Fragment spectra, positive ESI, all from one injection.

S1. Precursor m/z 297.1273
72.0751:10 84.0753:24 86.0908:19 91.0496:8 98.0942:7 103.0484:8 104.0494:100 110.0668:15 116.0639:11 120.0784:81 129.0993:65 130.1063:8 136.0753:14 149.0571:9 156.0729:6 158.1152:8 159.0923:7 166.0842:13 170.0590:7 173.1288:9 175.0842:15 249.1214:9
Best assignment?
Ion C14H21N2O3S+, likely [M+H]+ of C14H20N2O3S; structure open. A better scan would help confirm this. RT 199 s.

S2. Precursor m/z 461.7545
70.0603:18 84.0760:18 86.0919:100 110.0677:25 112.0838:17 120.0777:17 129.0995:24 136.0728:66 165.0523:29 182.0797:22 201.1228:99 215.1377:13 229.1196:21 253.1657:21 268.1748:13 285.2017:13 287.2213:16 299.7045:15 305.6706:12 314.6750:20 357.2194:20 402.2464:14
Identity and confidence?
Unknown. RT 203 s.

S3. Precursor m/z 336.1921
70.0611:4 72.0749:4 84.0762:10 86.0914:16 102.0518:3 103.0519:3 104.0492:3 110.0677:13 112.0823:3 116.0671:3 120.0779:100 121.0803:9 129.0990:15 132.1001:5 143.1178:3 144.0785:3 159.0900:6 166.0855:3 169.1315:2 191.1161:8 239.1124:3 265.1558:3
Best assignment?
[M+H]+ of C17H25N3O4; a weak lead is Phe-Ile-Gly, CCC(C)C(NC(=O)C(N)Cc1ccccc1)C(=O)NCC(=O)O or something close to it. A better scan would help confirm this. RT 204 s.
Ranked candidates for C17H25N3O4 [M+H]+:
  0.10 Phe-Leu-Gly, CC(C)CC(NC(=O)C(N)Cc1ccccc1)C(=O)NCC(=O)O
  0.09 Phe-Ile-Gly, CCC(C)C(NC(=O)C(N)Cc1ccccc1)C(=O)NCC(=O)O
  0.81 not listed

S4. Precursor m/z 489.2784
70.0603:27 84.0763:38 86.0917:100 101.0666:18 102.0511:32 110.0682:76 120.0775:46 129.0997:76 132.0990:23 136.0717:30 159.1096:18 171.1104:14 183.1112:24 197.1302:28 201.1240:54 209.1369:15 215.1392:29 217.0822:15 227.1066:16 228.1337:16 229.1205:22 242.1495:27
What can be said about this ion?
No annotation. RT 205 s.

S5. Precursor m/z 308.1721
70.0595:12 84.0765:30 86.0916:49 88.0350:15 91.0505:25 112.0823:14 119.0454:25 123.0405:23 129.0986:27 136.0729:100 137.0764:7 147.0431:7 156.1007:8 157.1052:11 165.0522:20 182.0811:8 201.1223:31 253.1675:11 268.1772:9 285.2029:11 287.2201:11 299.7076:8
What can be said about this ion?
Tentative composition C14H22N5O3+. This spectrum alone may not be enough to confirm it. RT 202 s.

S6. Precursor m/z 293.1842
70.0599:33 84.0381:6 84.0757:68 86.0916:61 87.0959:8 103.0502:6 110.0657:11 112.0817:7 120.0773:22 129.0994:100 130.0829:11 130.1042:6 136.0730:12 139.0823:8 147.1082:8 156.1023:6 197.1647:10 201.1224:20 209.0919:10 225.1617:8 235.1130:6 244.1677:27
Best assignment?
By mass alone: 156.1023 C8H14NO2+, 103.0502 C3H7N2O2+. RT 201 s.

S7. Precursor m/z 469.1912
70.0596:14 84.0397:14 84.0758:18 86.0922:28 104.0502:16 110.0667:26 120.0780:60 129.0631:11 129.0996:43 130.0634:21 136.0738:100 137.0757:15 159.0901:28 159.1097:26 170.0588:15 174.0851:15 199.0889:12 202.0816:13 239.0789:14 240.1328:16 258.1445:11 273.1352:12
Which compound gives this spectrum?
By mass alone: 104.0502 C7H6N+. RT 200 s.

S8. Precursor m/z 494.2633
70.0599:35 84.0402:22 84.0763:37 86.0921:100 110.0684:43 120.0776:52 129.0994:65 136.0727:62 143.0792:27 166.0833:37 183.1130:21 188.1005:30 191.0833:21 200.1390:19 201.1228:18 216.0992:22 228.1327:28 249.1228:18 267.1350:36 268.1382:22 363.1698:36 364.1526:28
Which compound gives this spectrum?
Tentative composition C23H36N5O7+. A better scan would help confirm this. RT 206 s.

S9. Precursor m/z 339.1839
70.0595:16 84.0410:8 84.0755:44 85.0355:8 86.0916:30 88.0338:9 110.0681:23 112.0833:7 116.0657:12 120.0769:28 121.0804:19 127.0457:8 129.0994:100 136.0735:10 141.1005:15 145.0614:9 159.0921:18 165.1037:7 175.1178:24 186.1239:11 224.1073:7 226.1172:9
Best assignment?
By mass alone: 159.0921 C10H11N2+. Often a marker: 159.0921 (tryptophan immonium); isomers are possible. RT 201 s.

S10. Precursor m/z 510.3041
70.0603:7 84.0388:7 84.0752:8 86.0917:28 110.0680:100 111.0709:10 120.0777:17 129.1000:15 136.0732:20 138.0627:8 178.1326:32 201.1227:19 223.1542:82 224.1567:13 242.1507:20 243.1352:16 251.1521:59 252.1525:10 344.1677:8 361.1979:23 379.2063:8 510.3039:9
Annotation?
Ion C23H40N7O6+, likely [M+H]+ of C23H39N7O6; structure open. RT 202 s.

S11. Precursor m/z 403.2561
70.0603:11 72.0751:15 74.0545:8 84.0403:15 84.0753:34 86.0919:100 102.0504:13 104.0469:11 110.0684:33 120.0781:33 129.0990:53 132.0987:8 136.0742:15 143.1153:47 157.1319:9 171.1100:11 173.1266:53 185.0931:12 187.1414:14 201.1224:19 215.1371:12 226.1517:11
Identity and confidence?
The ion is C18H35N4O6+. A better scan would help confirm this. RT 204 s.

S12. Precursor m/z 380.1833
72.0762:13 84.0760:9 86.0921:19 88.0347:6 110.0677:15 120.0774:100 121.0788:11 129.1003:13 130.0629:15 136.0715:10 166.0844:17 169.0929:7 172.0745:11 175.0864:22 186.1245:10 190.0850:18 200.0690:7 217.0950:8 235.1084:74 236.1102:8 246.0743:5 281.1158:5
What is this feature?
Peaks explained: 235.1084 C12H15N2O3+, 175.0864 C10H11N2O+. [M+H]+ of C18H25N3O6; a weak lead is Asp-Phe-Val, CC(C)C(NC(=O)C(Cc1ccccc1)NC(=O)C(N)CC(=O)O)C(=O)O or something close to it. Likely class: Polypeptides. RT 205 s.
Ranked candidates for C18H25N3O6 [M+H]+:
  0.60 Asp-Phe-Val, CC(C)C(NC(=O)C(Cc1ccccc1)NC(=O)C(N)CC(=O)O)C(=O)O
  0.40 not listed

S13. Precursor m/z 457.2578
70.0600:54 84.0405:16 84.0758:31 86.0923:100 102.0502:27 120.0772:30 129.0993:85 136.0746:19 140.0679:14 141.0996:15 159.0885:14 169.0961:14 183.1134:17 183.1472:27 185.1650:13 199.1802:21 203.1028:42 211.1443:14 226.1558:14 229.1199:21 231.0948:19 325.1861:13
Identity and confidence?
Not annotated. RT 210 s.

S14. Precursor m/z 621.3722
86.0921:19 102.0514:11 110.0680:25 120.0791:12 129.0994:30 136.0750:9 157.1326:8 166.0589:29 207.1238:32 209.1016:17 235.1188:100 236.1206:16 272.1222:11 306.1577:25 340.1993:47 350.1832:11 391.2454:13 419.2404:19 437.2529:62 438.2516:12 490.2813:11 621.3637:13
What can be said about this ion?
Ion C29H49N8O7+, likely [M+H]+ of C29H48N8O7; structure open. A better scan would help confirm this. RT 208 s.

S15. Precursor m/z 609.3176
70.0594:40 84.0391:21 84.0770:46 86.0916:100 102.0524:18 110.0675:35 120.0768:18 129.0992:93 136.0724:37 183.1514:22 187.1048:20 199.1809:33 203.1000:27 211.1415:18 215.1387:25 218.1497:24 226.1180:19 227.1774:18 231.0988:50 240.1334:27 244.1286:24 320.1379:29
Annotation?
Tentative composition C28H43N6O9+. What was isolated is the M+2 isotope of that ion. RT 210 s.

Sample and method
Source: Homo sapiens
MS platform: maXis
Extract: ethyl acetate and methanol
Material: sputum
Method: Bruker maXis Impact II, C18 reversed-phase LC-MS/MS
Clinical group: cystic fibrosis
Data set: Longitudinal CF Sputum Samples
